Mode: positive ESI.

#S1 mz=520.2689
strong (>30%): 67.0551 [C5H7+] 184.0735 [C5H15NO4P+] 335.2581 [C21H35O3+]
medium (5-30%): 79.0550 [C6H7+] 81.0707 [C6H9+] 86.0971 [C5H12N+] 93.0705 [C7H9+] 95.0861 [C7H11+] 125.0001 [C2H6O4P+] 185.0772
A weak lead: LPS 18:3, C24H42NO9P, [M+H]+. Confidence 0.51. Energy setting: 27.5.

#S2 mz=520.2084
strong (>30%): 488.1820 [C27H26N3O6+] 520.2089 [C28H30N3O7+ (precursor)]
medium (5-30%): 306.0971 [C15H16NO6+] 339.1342 [C19H19N2O4+] 376.1663 [C22H22N3O3+] 404.1606 [C23H22N3O4+] 420.1926 [C24H26N3O4+] 432.1525 447.1790 [C25H25N3O5+•] 460.1871 [C26H26N3O5+]
Best ion formula, uncertain: C28H30N3O7+. Confidence 0.57. Energy setting: 27.5.

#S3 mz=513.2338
strong (>30%): 69.0344 [C4H5O+] 81.0342 [C5H5O+] 85.0291 [C4H5O2+] 95.0498 [C6H7O+] 109.0288 [C6H5O2+] 127.0393 [C6H7O3+] 165.1278 [C11H17O+] 247.1696 [C16H23O2+] 265.1800 [C16H25O3+]
medium (5-30%): 166.0866
Best ion formula, uncertain: C25H37O11+. Confidence 0.57. Energy setting: 27.5.

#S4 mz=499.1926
strong (>30%): 166.0501 [C8H8NO3+] 283.1078 301.1185 [C16H17N2O4+] 319.1289 [C16H19N2O5+]
medium (5-30%): 126.0914 [C7H12NO+] 152.0707 [C8H10NO2+] 176.0340 [C9H6NO3+] 182.0453 [C8H8NO4+] 271.1076 [C15H15N2O3+] 289.1184 [C15H17N2O4+]
Likely formula C22H30N2O11 ([M+H]+, ion C22H31N2O11+). Confidence 0.83. Energy setting: 27.5.

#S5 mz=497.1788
strong (>30%): 479.1678 [C25H28NaO8+] 497.1784 [C25H30NaO9+ (precursor)]
medium (5-30%): 98.9755 119.0859 [C9H11+] 453.1840
weak (<5%): 93.0703 [C7H9+] 105.0703 [C8H9+] 109.0283 [C6H5O2+] 127.0394 [C6H7O3+] 411.1667 [C20H27O9+]
Best ion formula, uncertain: C25H30NaO9+. Confidence 0.78. Energy setting: 27.5.
Chance of each structure for C25H30O9 [M+Na]+: Neoabyssomicin E, CC1=C(O)C(C)(C2CC(=O)C(C)CCC(=O)C3=C4OC5(C)C(C)CC4(OC3=O)C2C5O)OC1=O (0.16) | none of these (0.84)

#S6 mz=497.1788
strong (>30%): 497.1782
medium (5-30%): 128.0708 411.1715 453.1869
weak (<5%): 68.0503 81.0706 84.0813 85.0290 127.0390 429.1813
Fragments with one fitting formula: 128.0708 C6H10NO2+, 127.0390 C6H7O3+, 85.0290 C4H5O2+, 84.0813 C5H10N+, 81.0706 C6H9+. Energy setting: 27.5.

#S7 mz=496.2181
strong (>30%): 68.0503 [C4H6N+] 84.0815 [C5H10N+] 126.0917 [C7H12NO+] 128.0709 [C6H10NO2+]
medium (5-30%): 81.0707 [C6H9+] 82.0659 [C5H8N+] 98.0970 [C6H12N+] 270.1339 [C13H20NO5+] 288.1445 [C13H22NO6+] 332.1347 [C14H22NO8+]
Likely formula C24H33NO10 ([M+H]+, ion C24H34NO10+). Confidence 0.84. Energy setting: 27.5.

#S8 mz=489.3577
strong (>30%): 105.0704 [C8H9+] 107.0859 [C8H11+] 119.0858 [C9H11+] 133.1013 [C10H13+] 145.1015 [C11H13+] 159.1169 [C12H15+] 187.1481 [C14H19+] 201.1635 [C15H21+] 205.1588 [C14H21O+] 407.3307 [C29H43O+]
Likely euscaphic acid, CC1CCC2(C(=O)O)CCC3(C)C(=CCC4C5(C)CC(O)C(O)C(C)(C)C5CCC43C)C2C1(C)O or a close isomer (C30H48O5, [M+H]+). Confidence 0.90. Energy setting: 27.5.
Chance of each structure for C30H48O5 [M+H]+: euscaphic acid, CC1CCC2(C(=O)O)CCC3(C)C(=CCC4C5(C)CC(O)C(O)C(C)(C)C5CCC43C)C2C1(C)O (0.48) | arjunic acid, CC1(C)CCC2(C(=O)O)CCC3(C)C(=CCC4C5(C)CC(O)C(O)C(C)(C)C5CCC43C)C2C1O (0.07) | CC(C(=O)O)C1(O)CCC2C3=CCC4C5(C)CC(O)C(O)C(C)(C)C5CCC4(C)C3(C)CCC21C (0.04) | CC1(C)CCC2(C(=O)O)CCC3(C)C(=CCC4C5(C)CC(O)C(O)C(C)(C)C5CCC43C)C2(O)C1 (0.04) | none of these (0.37)

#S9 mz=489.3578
strong (>30%): 93.0704 [C7H9+] 105.0705 [C8H9+] 107.0860 [C8H11+] 109.1016 [C8H13+] 119.0859 [C9H11+] 121.1015 [C9H13+] 133.1013 [C10H13+] 147.1170 [C11H15+] 159.1169 [C12H15+] 407.3325 [C29H43O+]
Likely formula C30H48O5 ([M+H]+, ion C30H49O5+). Confidence 0.96. Energy setting: 27.5.
Chance of each structure for C30H48O5 [M+H]+: euscaphic acid, CC1CCC2(C(=O)O)CCC3(C)C(=CCC4C5(C)CC(O)C(O)C(C)(C)C5CCC43C)C2C1(C)O (0.11) | Asiatic Acid, CC1CCC2(C(=O)O)CCC3(C)C(=CCC4C5(C)CC(O)C(O)C(C)(CO)C5CCC43C)C2C1C (0.09) | CC1CC(C(=O)O)C2CCC3(C)C(=CCC4C5(C)CC(O)C(O)C(C)(CO)C5CCC43C)C2C1C (0.05) | CC1CCC2(C(=O)O)CCC3(C)C(=CCC4C5(C)CCC(O)(O)C(C)(CO)C5CCC43C)C2C1C (0.03) | arjunic acid, CC1(C)CCC2(C(=O)O)CCC3(C)C(=CCC4C5(C)CC(O)C(O)C(C)(C)C5CCC43C)C2C1O (0.03) | none of these (0.69)

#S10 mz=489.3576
strong (>30%): 107.0862 [C8H11+] 119.0859 [C9H11+] 131.0859 [C10H11+] 133.1014 [C10H13+] 145.1013 [C11H13+] 147.1169 [C11H15+] 187.1482 [C14H19+] 189.1641 [C14H21+] 201.1639 [C15H21+] 205.1590 [C14H21O+]
Likely formula C30H48O5 ([M+H]+, ion C30H49O5+). Class: Prenol lipids. Confidence 0.97. Energy setting: 27.5.
Chance of each structure for C30H48O5 [M+H]+: euscaphic acid, CC1CCC2(C(=O)O)CCC3(C)C(=CCC4C5(C)CC(O)C(O)C(C)(C)C5CCC43C)C2C1(C)O (0.11) | Asiatic Acid, CC1CCC2(C(=O)O)CCC3(C)C(=CCC4C5(C)CC(O)C(O)C(C)(CO)C5CCC43C)C2C1C (0.09) | CC1CC(C(=O)O)C2CCC3(C)C(=CCC4C5(C)CC(O)C(O)C(C)(CO)C5CCC43C)C2C1C (0.05) | CC1CCC2(C(=O)O)CCC3(C)C(=CCC4C5(C)CCC(O)(O)C(C)(CO)C5CCC43C)C2C1C (0.03) | arjunic acid, CC1(C)CCC2(C(=O)O)CCC3(C)C(=CCC4C5(C)CC(O)C(O)C(C)(C)C5CCC43C)C2C1O (0.03) | none of these (0.69)

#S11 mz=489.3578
strong (>30%): 95.0861 [C7H11+] 105.0704 [C8H9+] 107.0860 [C8H11+] 119.0858 [C9H11+] 131.0859 [C10H11+] 145.1015 [C11H13+] 147.1169 [C11H15+] 159.1170 [C12H15+] 201.1640 [C15H21+] 471.3098
Likely formula C30H48O5 ([M+H]+, ion C30H49O5+). Class: Prenol lipids. Confidence 0.94. Energy setting: 27.5.
Chance of each structure for C30H48O5 [M+H]+: euscaphic acid, CC1CCC2(C(=O)O)CCC3(C)C(=CCC4C5(C)CC(O)C(O)C(C)(C)C5CCC43C)C2C1(C)O (0.11) | Asiatic Acid, CC1CCC2(C(=O)O)CCC3(C)C(=CCC4C5(C)CC(O)C(O)C(C)(CO)C5CCC43C)C2C1C (0.09) | CC1CC(C(=O)O)C2CCC3(C)C(=CCC4C5(C)CC(O)C(O)C(C)(CO)C5CCC43C)C2C1C (0.05) | CC1CCC2(C(=O)O)CCC3(C)C(=CCC4C5(C)CCC(O)(O)C(C)(CO)C5CCC43C)C2C1C (0.03) | arjunic acid, CC1(C)CCC2(C(=O)O)CCC3(C)C(=CCC4C5(C)CC(O)C(O)C(C)(C)C5CCC43C)C2C1O (0.03) | none of these (0.69)

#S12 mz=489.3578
strong (>30%): 95.0862 [C7H11+] 107.0859 [C8H11+] 119.0860 [C9H11+] 121.1016 [C9H13+] 133.1014 [C10H13+] 147.1171 [C11H15+] 159.1173 [C12H15+] 187.1481 [C14H19+] 201.1641 [C15H21+] 205.1589 [C14H21O+]
Likely formula C30H48O5 ([M+H]+, ion C30H49O5+). Confidence 0.97. Energy setting: 27.5.
Chance of each structure for C30H48O5 [M+H]+: euscaphic acid, CC1CCC2(C(=O)O)CCC3(C)C(=CCC4C5(C)CC(O)C(O)C(C)(C)C5CCC43C)C2C1(C)O (0.11) | Asiatic Acid, CC1CCC2(C(=O)O)CCC3(C)C(=CCC4C5(C)CC(O)C(O)C(C)(CO)C5CCC43C)C2C1C (0.09) | CC1CC(C(=O)O)C2CCC3(C)C(=CCC4C5(C)CC(O)C(O)C(C)(CO)C5CCC43C)C2C1C (0.05) | CC1CCC2(C(=O)O)CCC3(C)C(=CCC4C5(C)CCC(O)(O)C(C)(CO)C5CCC43C)C2C1C (0.03) | arjunic acid, CC1(C)CCC2(C(=O)O)CCC3(C)C(=CCC4C5(C)CC(O)C(O)C(C)(C)C5CCC43C)C2C1O (0.03) | none of these (0.69)

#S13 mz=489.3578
strong (>30%): 443.3525 [C29H47O3+]
medium (5-30%): 81.0707 [C6H9+] 95.0861 [C7H11+] 107.0860 [C8H11+] 119.0860 [C9H11+] 133.1014 [C10H13+] 145.1014 [C11H13+] 187.1486 [C14H19+] 201.1638 [C15H21+] 205.1588 [C14H21O+]
[M+H]+ of C30H48O5; a weak lead is Asiatic Acid, CC1CCC2(C(=O)O)CCC3(C)C(=CCC4C5(C)CC(O)C(O)C(C)(CO)C5CCC43C)C2C1C or something close to it. Class: Prenol lipids. Confidence 0.59. Energy setting: 27.5.
Chance of each structure for C30H48O5 [M+H]+: Asiatic Acid, CC1CCC2(C(=O)O)CCC3(C)C(=CCC4C5(C)CC(O)C(O)C(C)(CO)C5CCC43C)C2C1C (0.28) | bayogenin, CC1(C)CCC2(C(=O)O)CCC3(C)C(=CCC4C5(C)CC(O)C(O)C(C)(CO)C5CCC43C)C2C1 (0.22) | euscaphic acid, CC1CCC2(C(=O)O)CCC3(C)C(=CCC4C5(C)CC(O)C(O)C(C)(C)C5CCC43C)C2C1(C)O (0.17) | CC1C(O)CC2(C(=O)O)CCC3(C)C(=CCC4C5(C)CC(O)C(O)C(C)(C)C5CCC43C)C2C1C (0.04) | none of these (0.29)

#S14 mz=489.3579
strong (>30%): 95.0862 [C7H11+] 107.0861 [C8H11+] 119.0859 [C9H11+] 121.1015 [C9H13+] 145.1014 [C11H13+] 149.0236 [C8H5O3+] 159.1172 [C12H15+] 187.1483 [C14H19+] 201.1640 [C15H21+] 205.1588 [C14H21O+]
Likely euscaphic acid, CC1CCC2(C(=O)O)CCC3(C)C(=CCC4C5(C)CC(O)C(O)C(C)(C)C5CCC43C)C2C1(C)O or a close isomer (C30H48O5, [M+H]+). Confidence 0.88. Energy setting: 27.5.
Chance of each structure for C30H48O5 [M+H]+: euscaphic acid, CC1CCC2(C(=O)O)CCC3(C)C(=CCC4C5(C)CC(O)C(O)C(C)(C)C5CCC43C)C2C1(C)O (0.47) | arjunic acid, CC1(C)CCC2(C(=O)O)CCC3(C)C(=CCC4C5(C)CC(O)C(O)C(C)(C)C5CCC43C)C2C1O (0.07) | CC(C(=O)O)C1(O)CCC2C3=CCC4C5(C)CC(O)C(O)C(C)(C)C5CCC4(C)C3(C)CCC21C (0.04) | CC1(C)CCC2(C(=O)O)CCC3(C)C(=CCC4C5(C)CC(O)C(O)C(C)(C)C5CCC43C)C2(O)C1 (0.04) | none of these (0.38)

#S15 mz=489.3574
strong (>30%): 67.0220 67.0553 [C5H7+] 70.0744 70.0783 81.0704 [C6H9+] 109.1019 [C8H13+] 121.1018 [C9H13+] 214.8974 229.2851 303.1348
Best ion formula, uncertain: C30H49O5+. Confidence 0.86. Energy setting: 27.5.

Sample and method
Source given for the study: Perilla frutescens
Mass spectrometer: Q Exactive
Data set: Reference metabolome of Perilla frutescens, several tissues, redundant spectra removed
